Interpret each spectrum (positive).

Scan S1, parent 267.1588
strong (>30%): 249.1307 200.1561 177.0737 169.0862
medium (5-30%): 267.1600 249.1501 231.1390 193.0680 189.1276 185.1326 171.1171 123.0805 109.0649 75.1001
The ion is C15H23O4+. Confidence 1.00. Retention 474 s.
Peak assignments: 109.0649 = C7H9O+ | 123.0805 = C8H11O+ | 169.0862 = C9H13O3+ (C6H10O lost) | 171.1171 = C13H15+ (C2H8O4 lost) | 185.1326 = C14H17+ (CH6O4 lost) | 189.1276 = C13H17O+ (C2H6O3 lost) | 231.1390 = C15H19O2+ (2 H2O lost) | 267.1600 = C15H23O4+ precursor

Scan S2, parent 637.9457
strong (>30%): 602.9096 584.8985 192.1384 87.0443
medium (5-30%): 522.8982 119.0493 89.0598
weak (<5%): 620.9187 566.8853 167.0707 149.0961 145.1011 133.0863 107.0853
Losses from the precursor: H2O + NH3 to 602.9096. Low-mass fragments fit 89.0598 C4H9O2+, 87.0443 C4H7O2+. Retention 476 s.

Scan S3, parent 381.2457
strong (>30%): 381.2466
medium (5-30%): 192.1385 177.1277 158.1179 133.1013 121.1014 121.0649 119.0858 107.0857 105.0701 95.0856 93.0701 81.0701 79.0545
Low-mass fragments fit 158.1179 C8H16NO2+, 133.1013 C10H13+, 121.1014 C9H13+, 121.0649 C8H9O+, 119.0858 C9H11+, 107.0857 C8H11+, 105.0701 C8H9+, 95.0856 C7H11+, 93.0701 C7H9+, 81.0701 C6H9+, 79.0545 C6H7+. Retention 479 s.

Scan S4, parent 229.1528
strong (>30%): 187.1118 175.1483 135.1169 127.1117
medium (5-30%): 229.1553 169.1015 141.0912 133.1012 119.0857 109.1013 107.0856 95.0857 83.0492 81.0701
Ion formula probably C14H18N3+. The selected precursor is its M+1 isotope peak. Confidence 0.60. Retention 480 s.

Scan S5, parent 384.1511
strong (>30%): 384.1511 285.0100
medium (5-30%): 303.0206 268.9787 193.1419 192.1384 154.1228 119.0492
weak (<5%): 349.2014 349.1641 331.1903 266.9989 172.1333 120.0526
Reads as siloxane background ion. This scan alone may not settle the call. Confidence 0.93. Retention 483 s.

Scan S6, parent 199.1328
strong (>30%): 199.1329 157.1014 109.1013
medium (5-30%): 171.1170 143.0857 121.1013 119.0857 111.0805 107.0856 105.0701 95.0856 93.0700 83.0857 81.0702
Likely formula C11H18O3 ([M+H]+, ion C11H19O3+). Confidence 0.89. Retention 484 s.
Peak assignments: 81.0702 = C6H9+ | 83.0857 = C6H11+ | 93.0700 = C7H9+ | 95.0856 = C7H11+ | 105.0701 = C8H9+ (C3H10O3 lost) | 107.0856 = C8H11+ (C3H8O3 lost) | 109.1013 = C8H13+ (C3H6O3 lost) | 111.0805 = C7H11O+ (C4H8O2 lost) | 119.0857 = C9H11+ (C2H8O3 lost) | 121.1013 = C9H13+ (C2H6O3 lost) | 199.1329 = C11H19O3+ precursor

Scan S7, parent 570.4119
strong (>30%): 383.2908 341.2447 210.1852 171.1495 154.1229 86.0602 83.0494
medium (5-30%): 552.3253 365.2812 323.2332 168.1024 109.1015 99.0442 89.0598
Ion formula probably C30H56N3O7+. Confidence 0.75. Retention 485 s.
Peak assignments: 83.0494 = C5H7O+ | 86.0602 = C4H8NO+ | 99.0442 = C5H7O2+ | 109.1015 = C8H13+ | 154.1229 = C9H16NO+ | 168.1024 = C9H14NO2+ | 171.1495 = C9H19N2O+ | 210.1852 = C13H24NO+ | 323.2332 = C18H31N2O3+ | 341.2447 = C18H33N2O4+ | 365.2812 = C21H37N2O3+ | 383.2908 = C21H39N2O4+

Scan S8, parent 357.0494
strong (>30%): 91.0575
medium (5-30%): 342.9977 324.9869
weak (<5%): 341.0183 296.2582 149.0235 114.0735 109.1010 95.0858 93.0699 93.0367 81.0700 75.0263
Ranked ion formulas (unconfirmed): C15H18ClN2O2S2+, score 0.13. Retention 485 s.

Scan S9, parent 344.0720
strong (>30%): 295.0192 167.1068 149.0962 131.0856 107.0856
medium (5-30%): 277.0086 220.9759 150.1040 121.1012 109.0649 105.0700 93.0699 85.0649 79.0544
Ranked ion formulas (unconfirmed): C15H19ClNO4S+, score 0.10. Low-mass fragments fit 131.0856 C10H11+, 121.1012 C9H13+, 109.0649 C7H9O+, 107.0856 C8H11+, 105.0700 C8H9+, 93.0699 C7H9+, 85.0649 C5H9O+, 79.0544 C6H7+. Retention 486 s.

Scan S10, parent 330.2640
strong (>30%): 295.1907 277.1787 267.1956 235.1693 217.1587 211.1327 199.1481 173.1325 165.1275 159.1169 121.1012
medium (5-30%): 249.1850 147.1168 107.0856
Likely formula C18H32O4 ([M+NH4]+, ion C18H36NO4+). Confidence 0.78. Retention 487 s.
Peak assignments: 107.0856 = C8H11+ | 121.1012 = C9H13+ | 147.1168 = C11H15+ | 159.1169 = C12H15+ | 165.1275 = C11H17O+ | 173.1325 = C13H17+ | 199.1481 = C15H19+ | 217.1587 = C15H21O+ | 235.1693 = C15H23O2+ (C3H13NO2 lost) | 249.1850 = C16H25O2+ (C2H11NO2 lost) | 267.1956 = C16H27O3+ (C2H9NO lost)

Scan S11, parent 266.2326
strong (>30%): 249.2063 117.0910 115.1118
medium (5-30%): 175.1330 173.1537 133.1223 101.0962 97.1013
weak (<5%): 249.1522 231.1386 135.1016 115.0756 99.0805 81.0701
Tentatively Tri(propylene glycol) butyl ether, CCCCOCC(C)OCC(C)OCC(C)O (C13H28O4, [M+NH4]+). Class: Organooxygen compounds. Confidence 0.69. Retention 489 s.
Peak assignments: 97.1013 = C7H13+ | 99.0805 = C6H11O+ | 101.0962 = C6H13O+ | 115.1118 = C7H15O+ | 117.0910 = C6H13O2+ | 133.1223 = C7H17O2+ | 135.1016 = C6H15O3+ | 173.1537 = C10H21O2+ (C3H11NO2 lost) | 249.2063 = C13H29O4+ (NH3 lost)
Ranked candidates for C13H28O4 [M+NH4]+: Tri(propylene glycol) butyl ether, CCCCOCC(C)OCC(C)OCC(C)O: 0.69 | 3-[3-(3-butoxypropoxy)propoxy]propan-1-ol, CCCCOCCCOCCCOCCCO: 0.08 | not listed: 0.23

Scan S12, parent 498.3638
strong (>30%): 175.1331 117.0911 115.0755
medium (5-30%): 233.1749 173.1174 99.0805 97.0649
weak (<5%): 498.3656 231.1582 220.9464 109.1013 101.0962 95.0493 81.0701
Likely formula C24H48O9 ([M+NH4]+, ion C24H52NO9+). Confidence 0.90. Retention 490 s.
Peak assignments: 97.0649 = C6H9O+ | 99.0805 = C6H11O+ | 101.0962 = C6H13O+ | 115.0755 = C6H11O2+ | 117.0911 = C6H13O2+ | 173.1174 = C9H17O3+ | 175.1331 = C9H19O3+ | 233.1749 = C12H25O4+ | 498.3656 = C24H52NO9+ precursor

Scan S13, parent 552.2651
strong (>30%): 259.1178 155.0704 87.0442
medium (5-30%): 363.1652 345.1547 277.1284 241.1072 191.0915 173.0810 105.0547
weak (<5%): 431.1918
Likely CC(O)CC(=O)OC(C)CC(=O)OC(C)CC(=O)OC(C)CC(=O)OC(C)CC(=O)OC(C)CC(=O)O (C24H38O13, [M+NH4]+). Class: Carboxylic acids and derivatives. Confidence 0.76. Retention 492 s.
Peak assignments: 87.0442 = C4H7O2+ | 105.0547 = C4H9O3+ | 155.0704 = C8H11O3+ | 173.0810 = C8H13O4+ | 191.0915 = C8H15O5+ | 241.1072 = C12H17O5+ | 259.1178 = C12H19O6+ | 277.1284 = C12H21O7+ | 345.1547 = C16H25O8+ | 363.1652 = C16H27O9+
Ranked candidates for C24H38O13 [M+NH4]+: CC(O)CC(=O)OC(C)CC(=O)OC(C)CC(=O)OC(C)CC(=O)OC(C)CC(=O)OC(C)CC(=O)O: 0.76 | not listed: 0.24

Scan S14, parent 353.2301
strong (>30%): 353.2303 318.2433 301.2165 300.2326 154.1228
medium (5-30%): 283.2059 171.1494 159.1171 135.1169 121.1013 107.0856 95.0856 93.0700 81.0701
Low-mass fragments fit 171.1494 C9H19N2O+, 159.1171 C12H15+, 154.1228 C9H16NO+, 135.1169 C10H15+, 121.1013 C9H13+, 107.0856 C8H11+, 95.0856 C7H11+, 93.0700 C7H9+, 81.0701 C6H9+. Retention 493 s.

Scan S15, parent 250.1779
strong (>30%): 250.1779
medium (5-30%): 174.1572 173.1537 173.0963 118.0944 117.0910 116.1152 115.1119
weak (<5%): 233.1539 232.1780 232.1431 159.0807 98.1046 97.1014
The ion is C13H25NNaO2+. Another ion of the same compound would help confirm this. Retention 498 s.

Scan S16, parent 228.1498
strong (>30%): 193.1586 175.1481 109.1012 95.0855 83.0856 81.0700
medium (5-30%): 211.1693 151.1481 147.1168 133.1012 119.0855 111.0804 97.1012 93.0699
Ion formula probably C14H18N3+. Confidence 0.76. Retention 500 s.
Peak assignments: 81.0700 = C6H9+ | 83.0856 = C6H11+ | 93.0699 = C7H9+ | 95.0855 = C7H11+ | 97.1012 = C7H13+ | 109.1012 = C8H13+ | 119.0855 = C9H11+ | 133.1012 = C10H13+ (C4H5N3 lost) | 147.1168 = C11H15+ (C3H3N3 lost)

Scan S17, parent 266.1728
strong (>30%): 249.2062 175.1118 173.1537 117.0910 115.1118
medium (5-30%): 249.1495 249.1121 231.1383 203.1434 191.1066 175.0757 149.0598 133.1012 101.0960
Low-mass fragments fit 173.1537 C10H21O2+, 117.0910 C6H13O2+, 115.1118 C7H15O+, 101.0960 C6H13O+. Retention 503 s.

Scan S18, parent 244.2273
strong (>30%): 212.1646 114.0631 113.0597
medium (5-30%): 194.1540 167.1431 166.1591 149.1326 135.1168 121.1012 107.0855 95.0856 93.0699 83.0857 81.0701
The ion is C14H30NO2+. This scan alone may not settle the call. Some main peaks are unassigned, so the spectrum may be mixed. Retention 505 s.

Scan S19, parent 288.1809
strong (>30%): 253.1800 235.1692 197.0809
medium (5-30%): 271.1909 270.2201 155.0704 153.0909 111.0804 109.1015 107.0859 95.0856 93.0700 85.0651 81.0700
Low-mass fragments fit 155.0704 C8H11O3+, 111.0804 C7H11O+, 109.1015 C8H13+, 107.0859 C8H11+, 95.0856 C7H11+, 93.0700 C7H9+, 85.0651 C5H9O+, 81.0700 C6H9+. Retention 506 s.

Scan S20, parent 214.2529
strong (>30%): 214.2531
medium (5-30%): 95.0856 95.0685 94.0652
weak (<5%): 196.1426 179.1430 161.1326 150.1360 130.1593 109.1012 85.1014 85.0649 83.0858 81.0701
The ion is C14H32N+. Retention 506 s.

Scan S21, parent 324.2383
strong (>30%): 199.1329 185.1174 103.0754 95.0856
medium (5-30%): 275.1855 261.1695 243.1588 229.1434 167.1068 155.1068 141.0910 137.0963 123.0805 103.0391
Likely formula C15H30O6 ([M+NH4]+, ion C15H34NO6+). Confidence 0.90. Retention 507 s.
Peak assignments: 95.0856 = C7H11+ | 103.0391 = C4H7O3+ | 103.0754 = C5H11O2+ | 123.0805 = C8H11O+ | 137.0963 = C9H13O+ | 141.0910 = C8H13O2+ | 155.1068 = C9H15O2+ | 167.1068 = C10H15O2+ | 229.1434 = C12H21O4+ (C3H13NO2 lost) | 243.1588 = C13H23O4+ (C2H11NO2 lost) | 261.1695 = C13H25O5+ (C2H9NO lost) | 275.1855 = C14H27O5+ (CH7NO lost)

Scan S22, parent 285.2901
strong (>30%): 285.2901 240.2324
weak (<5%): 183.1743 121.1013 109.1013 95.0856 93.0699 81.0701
[M+H]+ of C17H36N2O; probably N-[3-(Dimethylamino)propyl]dodecanamide, CCCCCCCCCCCC(=O)NCCCN(C)C or a near isomer. Confidence 0.75. Retention 508 s.
Peak assignments: 95.0856 = C7H11+ | 240.2324 = C15H30NO+ (C2H7N lost) | 285.2901 = C17H37N2O+ precursor
Ranked candidates for C17H36N2O [M+H]+: N-[3-(Dimethylamino)propyl]dodecanamide, CCCCCCCCCCCC(=O)NCCCN(C)C: 0.75 | not listed: 0.25

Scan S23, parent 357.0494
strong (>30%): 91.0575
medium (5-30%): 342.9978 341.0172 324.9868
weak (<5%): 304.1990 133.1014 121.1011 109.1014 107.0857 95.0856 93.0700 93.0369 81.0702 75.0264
Ranked ion formulas (unconfirmed): C15H18ClN2O2S2+, score 0.10. Retention 511 s.

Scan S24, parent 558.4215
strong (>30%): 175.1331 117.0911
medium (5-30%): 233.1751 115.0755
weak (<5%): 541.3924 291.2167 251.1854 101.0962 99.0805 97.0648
Tentatively PPG (9), CC(O)COC(C)COC(C)COC(C)COC(C)COC(C)COC(C)COC(C)COC(C)CO (C27H56O10, [M+NH4]+). Class: Organooxygen compounds. Confidence 0.67. Retention 511 s.
Peak assignments: 99.0805 = C6H11O+ | 115.0755 = C6H11O2+ | 117.0911 = C6H13O2+ | 175.1331 = C9H19O3+ | 233.1751 = C12H25O4+
Ranked candidates for C27H56O10 [M+NH4]+: PPG (9), CC(O)COC(C)COC(C)COC(C)COC(C)COC(C)COC(C)COC(C)COC(C)CO: 0.67 | not listed: 0.33

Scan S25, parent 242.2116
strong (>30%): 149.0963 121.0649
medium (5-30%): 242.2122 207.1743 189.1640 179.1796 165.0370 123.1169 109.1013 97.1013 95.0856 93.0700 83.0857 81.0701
The ion is C14H28NO2+. Confidence 0.91. Retention 513 s.
Peak assignments: 81.0701 = C6H9+ | 83.0857 = C6H11+ | 93.0700 = C7H9+ | 95.0856 = C7H11+ | 97.1013 = C7H13+ | 109.1013 = C8H13+ | 121.0649 = C8H9O+ | 123.1169 = C9H15+ | 179.1796 = C13H23+ (CH5NO2 lost) | 189.1640 = C14H21+ (2 H2O + NH3 lost) | 207.1743 = C14H23O+ (H2O + NH3 lost) | 242.2122 = C14H28NO2+ precursor

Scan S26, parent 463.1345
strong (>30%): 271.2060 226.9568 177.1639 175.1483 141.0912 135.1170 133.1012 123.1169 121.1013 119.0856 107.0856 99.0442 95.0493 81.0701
Ranked ion formulas (unconfirmed): C21H23N2O10+, score 0.88. If right, neutral C21H22N2O10, [M+H]+. If C21H23N2O10+: peaks explained: 175.1483 C13H19+, 141.0912 C8H13O2+, 135.1170 C10H15+, 133.1012 C10H13+, 123.1169 C9H15+, 121.1013 C9H13+, 119.0856 C9H11+, 107.0856 C8H11+, 99.0442 C5H7O2+, 95.0493 C6H7O+, 81.0701 C6H9+. Retention 515 s.

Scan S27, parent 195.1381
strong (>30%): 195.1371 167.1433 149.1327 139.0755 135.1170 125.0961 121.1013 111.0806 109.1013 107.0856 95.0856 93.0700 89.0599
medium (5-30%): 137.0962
Likely formula C12H18O2 ([M+H]+, ion C12H19O2+). Confidence 0.86. Retention 516 s.
Peak assignments: 93.0700 = C7H9+ | 95.0856 = C7H11+ | 107.0856 = C8H11+ (C4H8O2 lost) | 109.1013 = C8H13+ (C4H6O2 lost) | 111.0806 = C7H11O+ (C5H8O lost) | 121.1013 = C9H13+ (C3H6O2 lost) | 125.0961 = C8H13O+ (C4H6O lost) | 135.1170 = C10H15+ (C2H4O2 lost) | 137.0962 = C9H13O+ (C3H6O lost) | 139.0755 = C8H11O2+ (C4H8 lost) | 149.1327 = C11H17+ (CH2O2 lost) | 167.1433 = C11H19O+ (CO lost) | 195.1371 = C12H19O2+ precursor

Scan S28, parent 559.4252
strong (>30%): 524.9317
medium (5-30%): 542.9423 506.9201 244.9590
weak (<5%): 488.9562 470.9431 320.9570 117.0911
The ion is C27H60NO10+. The selected precursor is its M+1 isotope peak. Retention 517 s.

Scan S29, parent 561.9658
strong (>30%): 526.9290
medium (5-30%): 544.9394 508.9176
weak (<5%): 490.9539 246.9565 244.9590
Reads as inorganic or metal-containing ion. Confidence 0.80. Retention 517 s.

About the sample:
Source given for the study: environmental samples
Instrument: Q Exactive
Preparation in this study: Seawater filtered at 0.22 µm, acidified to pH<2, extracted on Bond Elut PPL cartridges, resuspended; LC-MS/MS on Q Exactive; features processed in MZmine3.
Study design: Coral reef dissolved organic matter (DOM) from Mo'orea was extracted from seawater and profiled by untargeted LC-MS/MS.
Method: Q Exactive LC-MS/MS, PPL extract
Material: seawater DOM (PPL extract)
Setting: coral reef, Mo'orea
Dataset: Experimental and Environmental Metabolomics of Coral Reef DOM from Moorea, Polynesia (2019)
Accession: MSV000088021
